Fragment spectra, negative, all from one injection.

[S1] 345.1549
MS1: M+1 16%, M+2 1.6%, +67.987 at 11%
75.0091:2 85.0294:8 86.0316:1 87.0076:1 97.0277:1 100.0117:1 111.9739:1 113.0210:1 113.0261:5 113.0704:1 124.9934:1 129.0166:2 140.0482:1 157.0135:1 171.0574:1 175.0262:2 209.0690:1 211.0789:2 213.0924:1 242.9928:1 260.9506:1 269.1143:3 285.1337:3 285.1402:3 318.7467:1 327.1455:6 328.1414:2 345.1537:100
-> Best ion formula, uncertain: C16H25O8-. Retention 233 s. CE 15.

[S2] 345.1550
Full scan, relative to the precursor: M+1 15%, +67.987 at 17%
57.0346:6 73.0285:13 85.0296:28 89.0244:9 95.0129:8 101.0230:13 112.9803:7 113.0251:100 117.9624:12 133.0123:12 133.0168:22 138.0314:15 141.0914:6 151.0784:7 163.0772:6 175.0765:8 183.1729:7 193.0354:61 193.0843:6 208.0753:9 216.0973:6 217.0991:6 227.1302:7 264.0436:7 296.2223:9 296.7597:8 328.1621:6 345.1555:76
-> Best ion formula, uncertain: C16H25O8-. Retention 243 s. CE 15.
Possible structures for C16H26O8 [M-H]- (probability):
- CC1=CCC(C(C)(O)COC2OC(C(=O)O)C(O)C(O)C2O)CC1 0.18
- not listed 0.82
Fragment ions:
- 345.1555 precursor
- 227.1302 C12H19O4- loss of C4H6O4
- 193.0354 C6H9O7- loss of C10H16O
- 175.0765 C11H11O2- loss of C5H14O6
- 163.0772 C10H11O2- loss of C6H14O6
- 141.0914 C8H13O2-
- 113.0251 C5H5O3-
- 95.0129 C5H3O2-
- 89.0244 C3H5O3-
- 85.0296 C4H5O2-
- 73.0285 C3H5O2-
- 57.0346 C3H5O-

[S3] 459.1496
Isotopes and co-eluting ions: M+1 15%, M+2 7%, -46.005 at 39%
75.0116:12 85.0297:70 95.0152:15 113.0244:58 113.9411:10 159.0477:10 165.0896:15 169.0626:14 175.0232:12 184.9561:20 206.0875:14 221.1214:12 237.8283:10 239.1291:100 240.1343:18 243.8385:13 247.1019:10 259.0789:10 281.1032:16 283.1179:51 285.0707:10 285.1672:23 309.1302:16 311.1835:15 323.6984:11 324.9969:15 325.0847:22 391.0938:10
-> Best ion formula, uncertain: C20H27O12-. Retention 247 s. CE 15.
Fragment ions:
- 283.1179 C14H19O6- loss of C6H8O6
- 281.1032 C14H17O6- loss of C6H10O6
- 239.1291 C13H19O4-
- 184.9561 C2HO10-
- 113.0244 C5H5O3-
- 95.0152 C5H3O2-
- 85.0297 C4H5O2-

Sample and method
Acquired on: Waters SYNAPT G2-S
